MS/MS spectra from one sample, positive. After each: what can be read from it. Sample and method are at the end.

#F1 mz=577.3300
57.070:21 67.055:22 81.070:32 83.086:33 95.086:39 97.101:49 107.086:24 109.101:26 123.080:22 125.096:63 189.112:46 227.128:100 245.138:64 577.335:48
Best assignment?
By mass alone: 109.101 C8H13+, 107.086 C8H11+, 97.101 C7H13+, 95.086 C7H11+, 83.086 C6H11+, 81.070 C6H9+, 67.055 C5H7+, 57.070 C4H9+. Formula candidates: C32H50O7P+, score 0.17. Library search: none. Eluted at 4.1 min.

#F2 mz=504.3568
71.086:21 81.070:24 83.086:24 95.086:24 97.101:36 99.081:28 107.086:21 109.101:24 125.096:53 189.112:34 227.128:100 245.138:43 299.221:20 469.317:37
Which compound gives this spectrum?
Tentative composition C26H50NO8+. Eluted at 4.1 min.
Annotated peaks: 71.086 C5H11+ | 81.070 C6H9+ | 83.086 C6H11+ | 95.086 C7H11+ | 97.101 C7H13+ | 99.081 C6H11O+ | 107.086 C8H11+ | 109.101 C8H13+ | 189.112 C9H17O4+ | 227.128 C12H19O4+ | 245.138 C12H21O5+ | 299.221 C17H31O4+ | 469.317 C26H45O7+ loss of H2O + NH3

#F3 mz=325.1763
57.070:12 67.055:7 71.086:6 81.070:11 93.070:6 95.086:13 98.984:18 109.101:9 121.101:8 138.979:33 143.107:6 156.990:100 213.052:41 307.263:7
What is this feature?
C14H30O6P+; most likely C14H29O6P as [M+H]+. No structure assigned. Eluted at 4.1 min.
Annotated peaks: 57.070 C4H9+ | 67.055 C5H7+ | 71.086 C5H11+ | 81.070 C6H9+ | 93.070 C7H9+ | 95.086 C7H11+ | 98.984 H4O4P+ | 109.101 C8H13+ | 138.979 C2H4O5P+ | 143.107 C8H15O2+ | 156.990 C2H6O6P+ | 213.052 C6H14O6P+

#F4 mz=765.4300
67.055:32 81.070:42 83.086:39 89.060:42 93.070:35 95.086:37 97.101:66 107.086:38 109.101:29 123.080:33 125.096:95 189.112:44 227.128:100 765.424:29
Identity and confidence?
By mass alone: 109.101 C8H13+, 107.086 C8H11+, 97.101 C7H13+, 95.086 C7H11+, 93.070 C7H9+, 89.060 C4H9O2+, 83.086 C6H11+, 81.070 C6H9+, 67.055 C5H7+. Often a marker: 89.060 (polyethylene glycol unit); isomers are possible. No formula scored well. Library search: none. Eluted at 4.0 min.

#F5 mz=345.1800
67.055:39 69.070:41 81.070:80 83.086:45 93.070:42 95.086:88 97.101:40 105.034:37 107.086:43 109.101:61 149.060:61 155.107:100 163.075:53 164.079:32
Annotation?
By mass alone: 109.101 C8H13+, 107.086 C8H11+, 97.101 C7H13+, 95.086 C7H11+, 93.070 C7H9+, 83.086 C6H11+, 81.070 C6H9+, 69.070 C5H9+, 67.055 C5H7+. Formula candidates: C19H25N2O4+, score 0.19. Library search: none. Eluted at 4.1 min.

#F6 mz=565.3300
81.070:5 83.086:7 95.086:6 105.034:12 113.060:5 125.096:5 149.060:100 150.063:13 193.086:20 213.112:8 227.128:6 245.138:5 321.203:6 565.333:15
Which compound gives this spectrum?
By mass alone: 95.086 C7H11+, 83.086 C6H11+. No formula scored well. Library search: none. Eluted at 4.0 min.

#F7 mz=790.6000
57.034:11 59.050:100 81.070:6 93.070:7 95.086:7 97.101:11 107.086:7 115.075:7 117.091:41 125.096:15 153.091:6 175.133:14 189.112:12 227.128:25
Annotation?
By mass alone: 107.086 C8H11+, 97.101 C7H13+, 95.086 C7H11+, 93.070 C7H9+, 81.070 C6H9+, 59.050 C3H7O+, 57.034 C3H5O+. No formula scored well. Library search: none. Eluted at 4.1 min.

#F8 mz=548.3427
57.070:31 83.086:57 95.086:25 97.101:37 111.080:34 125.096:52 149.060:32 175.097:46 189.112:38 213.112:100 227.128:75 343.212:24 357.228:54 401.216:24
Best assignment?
[M+NH4]+ of C27H46O10; a weak lead is CCCCCCCC(=O)OCC(COC(=O)CCC(=O)OC(C)CC(=O)O)OC(=O)CCCCCCC or something close to it. Eluted at 4.1 min.
Annotated peaks: 57.070 C4H9+ | 83.086 C6H11+ | 95.086 C7H11+ | 97.101 C7H13+ | 111.080 C7H11O+ | 149.060 C9H9O2+ | 175.097 C8H15O4+ | 189.112 C9H17O4+ | 213.112 C11H17O4+ | 227.128 C12H19O4+ | 343.212 C18H31O6+ | 357.228 C19H33O6+ | 401.216 C20H33O8+

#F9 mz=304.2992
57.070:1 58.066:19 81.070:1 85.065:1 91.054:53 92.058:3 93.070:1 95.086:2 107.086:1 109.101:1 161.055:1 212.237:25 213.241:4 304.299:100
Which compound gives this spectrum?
[M]+ of C21H38N; a weak lead is Benzododecinium, CCCCCCCCCCCC[N+](C)(C)Cc1ccccc1 or something close to it. Likely class: Benzene and substituted derivatives. Eluted at 4.0 min.
Annotated peaks: 58.066 C3H8N+ | 91.054 C7H7+ | 212.237 C14H30N+ loss of C7H8 | 304.299 precursor
Chance of each structure for C21H38N [M]+: Benzododecinium, CCCCCCCCCCCC[N+](C)(C)Cc1ccccc1 (0.53) | other (0.47)

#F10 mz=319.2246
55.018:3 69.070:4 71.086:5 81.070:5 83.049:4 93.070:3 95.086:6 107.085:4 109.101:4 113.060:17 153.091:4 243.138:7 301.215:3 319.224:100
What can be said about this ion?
Mass differences fit H2O to 301.215. Formula candidates: C20H31O3+, score 0.79. If C20H31O3+: peaks explained: 301.215 C20H29O2+, 153.091 C9H13O2+, 113.060 C6H9O2+, 109.101 C8H13+, 107.085 C8H11+, 95.086 C7H11+, 93.070 C7H9+, 83.049 C5H7O+, 81.070 C6H9+, 71.086 C5H11+, 69.070 C5H9+, 55.018 C3H3O+. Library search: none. Eluted at 4.1 min.

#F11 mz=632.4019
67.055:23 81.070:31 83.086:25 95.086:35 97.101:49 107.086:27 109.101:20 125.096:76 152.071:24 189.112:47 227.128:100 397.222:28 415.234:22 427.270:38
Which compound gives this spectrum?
Tentative composition C32H58NO11+. Eluted at 4.0 min.
Annotated peaks: 67.055 C5H7+ | 81.070 C6H9+ | 83.086 C6H11+ | 95.086 C7H11+ | 97.101 C7H13+ | 107.086 C8H11+ | 109.101 C8H13+ | 152.071 C8H10NO2+ | 189.112 C9H17O4+ | 227.128 C12H19O4+ | 397.222 C21H33O7+ | 415.234 C21H35O8+ | 427.270 C23H39O7+

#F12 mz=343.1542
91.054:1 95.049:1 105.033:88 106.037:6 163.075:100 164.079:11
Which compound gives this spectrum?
Tentatively Di(propylene glycol) dibenzoate, CC(COCC(C)OC(=O)c1ccccc1)OC(=O)c1ccccc1 (C20H22O5, [M+H]+). Likely class: Benzene and substituted derivatives. Eluted at 4.1 min.
Annotated peaks: 105.033 C7H5O+ | 163.075 C10H11O2+
Chance of each structure for C20H22O5 [M+H]+: Di(propylene glycol) dibenzoate, CC(COCC(C)OC(=O)c1ccccc1)OC(=O)c1ccccc1 (0.61) | 2-(2-benzoyloxypropoxy)propyl benzoate, CC(COC(=O)c1ccccc1)OCC(C)OC(=O)c1ccccc1 (0.11) | 3-(3-benzoyloxypropoxy)propyl benzoate, O=C(OCCCOCCCOC(=O)c1ccccc1)c1ccccc1 (0.10) | 2-(1-benzoyloxypropan-2-yloxy)propyl benzoate, CC(COC(=O)c1ccccc1)OC(C)COC(=O)c1ccccc1 (0.09) | other (0.09)

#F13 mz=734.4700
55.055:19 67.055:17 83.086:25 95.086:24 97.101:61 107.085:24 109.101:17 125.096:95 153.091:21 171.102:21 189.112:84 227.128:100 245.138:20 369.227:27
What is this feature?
By mass alone: 109.101 C8H13+, 107.085 C8H11+, 97.101 C7H13+, 95.086 C7H11+, 83.086 C6H11+, 67.055 C5H7+, 55.055 C4H7+. Formula candidates: C37H68NO13+, score 0.16. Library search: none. Eluted at 4.1 min.

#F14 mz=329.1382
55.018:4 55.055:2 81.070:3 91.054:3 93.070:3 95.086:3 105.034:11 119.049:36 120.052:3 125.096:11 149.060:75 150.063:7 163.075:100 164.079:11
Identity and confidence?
Tentatively 2-(2-benzoyloxyethoxy)ethyl 4-methylbenzoate, Cc1ccc(C(=O)OCCOCCOC(=O)c2ccccc2)cc1 (C19H20O5, [M+H]+). Likely class: Benzene and substituted derivatives. Eluted at 4.0 min.
Annotated peaks: 55.018 C3H3O+ | 105.034 C7H5O+ | 119.049 C8H7O+ | 149.060 C9H9O2+ | 163.075 C10H11O2+
Chance of each structure for C19H20O5 [M+H]+: 2-(2-benzoyloxyethoxy)ethyl 4-methylbenzoate, Cc1ccc(C(=O)OCCOCCOC(=O)c2ccccc2)cc1 (0.61) | other (0.39)

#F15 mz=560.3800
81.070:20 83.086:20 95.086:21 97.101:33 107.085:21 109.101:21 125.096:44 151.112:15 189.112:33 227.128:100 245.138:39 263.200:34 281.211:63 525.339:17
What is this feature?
Tentative composition C29H54NO9+. A better scan would help confirm this. Eluted at 4.0 min.
Annotated peaks: 81.070 C6H9+ | 83.086 C6H11+ | 95.086 C7H11+ | 97.101 C7H13+ | 107.085 C8H11+ | 109.101 C8H13+ | 151.112 C10H15O+ | 189.112 C9H17O4+ | 227.128 C12H19O4+ | 245.138 C12H21O5+ | 263.200 C17H27O2+ | 281.211 C17H29O3+ | 525.339 C29H49O8+ loss of H2O + NH3

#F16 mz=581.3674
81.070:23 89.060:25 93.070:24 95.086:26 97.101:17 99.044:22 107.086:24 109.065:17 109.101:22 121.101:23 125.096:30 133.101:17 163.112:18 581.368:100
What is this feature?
C30H54NaO9+; most likely C30H54O9 as [M+Na]+. No structure assigned. This ion alone may not settle the call. Eluted at 4.1 min.
Annotated peaks: 81.070 C6H9+ | 89.060 C4H9O2+ | 93.070 C7H9+ | 95.086 C7H11+ | 97.101 C7H13+ | 99.044 C5H7O2+ | 107.086 C8H11+ | 109.065 C7H9O+ | 109.101 C8H13+ | 133.101 C10H13+ | 163.112 C11H15O+ | 581.368 precursor

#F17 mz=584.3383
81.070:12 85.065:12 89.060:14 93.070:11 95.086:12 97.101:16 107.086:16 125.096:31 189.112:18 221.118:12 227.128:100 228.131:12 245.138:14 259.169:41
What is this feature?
By mass alone: 107.086 C8H11+, 97.101 C7H13+, 95.086 C7H11+, 93.070 C7H9+, 89.060 C4H9O2+, 81.070 C6H9+. Formula candidates: C37H46NO5+, score 0.13. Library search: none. Eluted at 4.0 min.

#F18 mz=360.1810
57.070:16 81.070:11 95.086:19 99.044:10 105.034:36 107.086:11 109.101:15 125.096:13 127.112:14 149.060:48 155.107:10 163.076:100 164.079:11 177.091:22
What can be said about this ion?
Tentative composition C20H26NO5+. Eluted at 4.0 min.
Annotated peaks: 57.070 C4H9+ | 81.070 C6H9+ | 95.086 C7H11+ | 99.044 C5H7O2+ | 105.034 C7H5O+ | 107.086 C8H11+ | 109.101 C8H13+ | 127.112 C8H15O+ | 149.060 C9H9O2+ | 155.107 C9H15O2+ | 163.076 C10H11O2+ | 177.091 C11H13O2+

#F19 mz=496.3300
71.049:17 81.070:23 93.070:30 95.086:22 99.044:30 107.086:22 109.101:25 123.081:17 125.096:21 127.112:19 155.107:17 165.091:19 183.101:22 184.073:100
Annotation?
By mass alone: 109.101 C8H13+, 107.086 C8H11+, 95.086 C7H11+, 93.070 C7H9+, 81.070 C6H9+, 71.049 C4H7O+. Formula candidates: C24H50NO7S+, score 0.15. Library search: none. Eluted at 4.0 min.

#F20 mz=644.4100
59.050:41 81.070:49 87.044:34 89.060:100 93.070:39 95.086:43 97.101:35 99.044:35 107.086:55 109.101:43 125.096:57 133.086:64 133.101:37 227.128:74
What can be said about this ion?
By mass alone: 133.101 C10H13+, 109.101 C8H13+, 107.086 C8H11+, 97.101 C7H13+, 95.086 C7H11+, 93.070 C7H9+, 89.060 C4H9O2+, 87.044 C4H7O2+, 81.070 C6H9+, 59.050 C3H7O+. Often a marker: 89.060 (polyethylene glycol unit); isomers are possible. No formula scored well. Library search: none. Eluted at 4.0 min.

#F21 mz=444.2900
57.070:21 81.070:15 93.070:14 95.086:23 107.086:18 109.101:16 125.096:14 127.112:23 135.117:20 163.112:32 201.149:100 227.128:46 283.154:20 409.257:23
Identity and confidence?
By mass alone: 135.117 C10H15+, 109.101 C8H13+, 107.086 C8H11+, 95.086 C7H11+, 93.070 C7H9+, 81.070 C6H9+, 57.070 C4H9+. No formula scored well. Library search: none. Eluted at 4.1 min.

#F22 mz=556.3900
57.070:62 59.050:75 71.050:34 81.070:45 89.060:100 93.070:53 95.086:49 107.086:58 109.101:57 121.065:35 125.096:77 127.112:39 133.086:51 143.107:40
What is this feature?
By mass alone: 109.101 C8H13+, 107.086 C8H11+, 95.086 C7H11+, 93.070 C7H9+, 89.060 C4H9O2+, 81.070 C6H9+, 71.050 C4H7O+, 59.050 C3H7O+, 57.070 C4H9+. Often a marker: 89.060 (polyethylene glycol unit); isomers are possible. No formula scored well. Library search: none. Eluted at 4.0 min.

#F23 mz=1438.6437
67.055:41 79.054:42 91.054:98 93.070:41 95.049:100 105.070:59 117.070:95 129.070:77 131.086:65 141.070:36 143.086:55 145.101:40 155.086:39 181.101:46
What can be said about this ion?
By mass alone: 155.086 C12H11+, 145.101 C11H13+, 143.086 C11H11+, 141.070 C11H9+, 131.086 C10H11+, 129.070 C10H9+, 117.070 C9H9+, 105.070 C8H9+, 93.070 C7H9+, 91.054 C7H7+, 79.054 C6H7+, 67.055 C5H7+. Often a marker: 91.054 (benzyl or tropylium); isomers are possible. No formula scored well. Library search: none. Eluted at 4.1 min.

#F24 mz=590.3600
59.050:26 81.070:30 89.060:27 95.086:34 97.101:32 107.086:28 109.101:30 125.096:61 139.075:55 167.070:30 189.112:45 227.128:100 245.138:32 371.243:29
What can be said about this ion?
By mass alone: 109.101 C8H13+, 107.086 C8H11+, 97.101 C7H13+, 95.086 C7H11+, 89.060 C4H9O2+, 81.070 C6H9+, 59.050 C3H7O+. Often a marker: 89.060 (polyethylene glycol unit); isomers are possible. No formula scored well. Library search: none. Eluted at 4.0 min.

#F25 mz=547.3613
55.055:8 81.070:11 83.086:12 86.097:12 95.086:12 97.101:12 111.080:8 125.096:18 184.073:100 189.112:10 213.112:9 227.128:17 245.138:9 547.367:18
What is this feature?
By mass alone: 97.101 C7H13+, 95.086 C7H11+, 86.097 C5H12N+, 83.086 C6H11+, 81.070 C6H9+, 55.055 C4H7+. No formula scored well. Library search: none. Eluted at 4.0 min.

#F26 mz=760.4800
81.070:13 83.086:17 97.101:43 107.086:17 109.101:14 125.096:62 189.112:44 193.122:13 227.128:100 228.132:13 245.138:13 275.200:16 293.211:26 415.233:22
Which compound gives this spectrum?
C39H70NO13+; most likely C39H66O13 as [M+NH4]+. No structure assigned. Eluted at 4.0 min.
Annotated peaks: 81.070 C6H9+ | 83.086 C6H11+ | 97.101 C7H13+ | 107.086 C8H11+ | 109.101 C8H13+ | 189.112 C9H17O4+ | 193.122 C12H17O2+ | 227.128 C12H19O4+ | 245.138 C12H21O5+ | 275.200 C18H27O2+ | 293.211 C18H29O3+ | 415.233 C21H35O8+

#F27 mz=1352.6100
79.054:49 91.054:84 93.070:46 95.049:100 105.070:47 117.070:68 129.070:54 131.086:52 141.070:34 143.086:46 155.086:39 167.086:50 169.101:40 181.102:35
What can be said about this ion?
By mass alone: 169.101 C13H13+, 155.086 C12H11+, 143.086 C11H11+, 141.070 C11H9+, 131.086 C10H11+, 129.070 C10H9+, 117.070 C9H9+, 105.070 C8H9+, 93.070 C7H9+, 91.054 C7H7+, 79.054 C6H7+. Often a marker: 91.054 (benzyl or tropylium); isomers are possible. No formula scored well. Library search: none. Eluted at 4.0 min.

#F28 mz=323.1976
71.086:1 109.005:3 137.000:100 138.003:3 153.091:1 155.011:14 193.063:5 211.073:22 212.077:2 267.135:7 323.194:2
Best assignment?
[M+H]+ of C15H31O5P, probably butyl 3-dibutoxyphosphorylpropanoate, CCCCOC(=O)CCP(=O)(OCCCC)OCCCC. Likely class: Organic phosphonic acids and derivatives. Eluted at 4.0 min.
Annotated peaks: 137.000 C3H6O4P+ | 155.011 C3H8O5P+ | 193.063 C7H14O4P+ | 211.073 C7H16O5P+ | 267.135 C11H24O5P+ loss of C4H8
Chance of each structure for C15H31O5P [M+H]+: butyl 3-dibutoxyphosphorylpropanoate, CCCCOC(=O)CCP(=O)(OCCCC)OCCCC (0.73) | other (0.27)

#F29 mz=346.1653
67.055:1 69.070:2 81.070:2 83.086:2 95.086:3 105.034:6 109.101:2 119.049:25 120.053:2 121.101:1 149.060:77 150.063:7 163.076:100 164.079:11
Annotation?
[M+NH4]+ of C19H20O5; a weak lead is 2-(2-benzoyloxyethoxy)ethyl 4-methylbenzoate, Cc1ccc(C(=O)OCCOCCOC(=O)c2ccccc2)cc1 or something close to it. Likely class: Benzene and substituted derivatives. Eluted at 4.0 min.
Annotated peaks: 105.034 C7H5O+ | 119.049 C8H7O+ | 149.060 C9H9O2+ | 163.076 C10H11O2+
Chance of each structure for C19H20O5 [M+NH4]+: 2-(2-benzoyloxyethoxy)ethyl 4-methylbenzoate, Cc1ccc(C(=O)OCCOCCOC(=O)c2ccccc2)cc1 (0.39) | Cc1cccc(C(=O)OCCOCCOC(=O)c2ccccc2)c1 (in silico) (0.04) | other (0.57)

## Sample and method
Organism or sample type: Homo sapiens
Acquired on: Q Exactive
This injection: extract: ethanol-water (9:1); material: oral cavity swab; method: C18 reverse phase, positive ESI, Q Exactive; time: day 3
MassIVE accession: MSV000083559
